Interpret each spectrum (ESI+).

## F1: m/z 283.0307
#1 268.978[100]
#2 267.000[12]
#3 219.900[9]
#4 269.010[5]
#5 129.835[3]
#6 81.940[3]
Likely iron adduct ion: FeC8H19O5S+. Estimated probability 0.52. RT = 8.6 min

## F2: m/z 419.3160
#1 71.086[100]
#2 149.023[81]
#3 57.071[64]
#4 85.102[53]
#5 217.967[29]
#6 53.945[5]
Small ions: 149.023 C8H5O3+, 85.102 C6H13+. No confident formula. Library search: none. RT = 8.6 min

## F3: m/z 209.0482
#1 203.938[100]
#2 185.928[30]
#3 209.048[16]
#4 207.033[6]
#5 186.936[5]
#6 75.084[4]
Reads as inorganic or metal-containing ion. Estimated probability 0.80. RT = 8.6 min

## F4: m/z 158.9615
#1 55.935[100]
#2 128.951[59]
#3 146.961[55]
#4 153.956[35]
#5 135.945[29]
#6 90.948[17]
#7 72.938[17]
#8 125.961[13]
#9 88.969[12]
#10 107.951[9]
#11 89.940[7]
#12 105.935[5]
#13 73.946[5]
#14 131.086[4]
Reads as inorganic or metal-containing ion. Estimated probability 0.80. RT = 8.6 min

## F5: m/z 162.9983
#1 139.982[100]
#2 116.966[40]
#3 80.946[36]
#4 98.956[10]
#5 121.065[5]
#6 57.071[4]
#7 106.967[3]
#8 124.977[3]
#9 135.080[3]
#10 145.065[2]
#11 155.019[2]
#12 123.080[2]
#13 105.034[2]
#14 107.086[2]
Reads as inorganic or metal-containing ion. Estimated probability 0.80. RT = 8.7 min

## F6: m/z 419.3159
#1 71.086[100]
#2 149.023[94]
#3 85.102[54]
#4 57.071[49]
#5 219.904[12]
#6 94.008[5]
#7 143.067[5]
Formula candidates: C26H43O4+, score 0.80. If right, neutral C26H42O4, [M+H]+. Assuming C26H43O4+: assigned ions: 149.023 C8H5O3+, 85.102 C6H13+, 71.086 C5H11+, 57.071 C4H9+. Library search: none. RT = 8.7 min

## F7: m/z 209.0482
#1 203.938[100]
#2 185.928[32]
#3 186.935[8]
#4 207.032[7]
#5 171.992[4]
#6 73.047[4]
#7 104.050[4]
Reads as inorganic or metal-containing ion. Estimated probability 0.80. RT = 8.7 min

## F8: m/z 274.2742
#1 274.274[100] (C16H36NO2+ precursor)
#2 88.076[13] (C4H10NO+)
#3 220.084[12]
#4 106.087[11] (C4H12NO2+)
#5 256.262[5]
#6 136.905[4]
#7 57.071[4] (C4H9+)
#8 75.092[3]
Tentatively Lauryldiethanolamine, CCCCCCCCCCCCN(CCO)CCO or a related isomer (C16H35NO2, [M+H]+). Estimated probability 0.54. RT = 8.7 min.
Possible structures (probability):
- Lauryldiethanolamine, CCCCCCCCCCCCN(CCO)CCO as [M+H]+ 54%
- Palmitic acid, CCCCCCCCCCCCCCCC(=O)O as [M+NH4]+ 19%
- something else 27%

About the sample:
MS platform: Q Exactive HF
Method: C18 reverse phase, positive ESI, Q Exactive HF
Run type: blank
Dataset: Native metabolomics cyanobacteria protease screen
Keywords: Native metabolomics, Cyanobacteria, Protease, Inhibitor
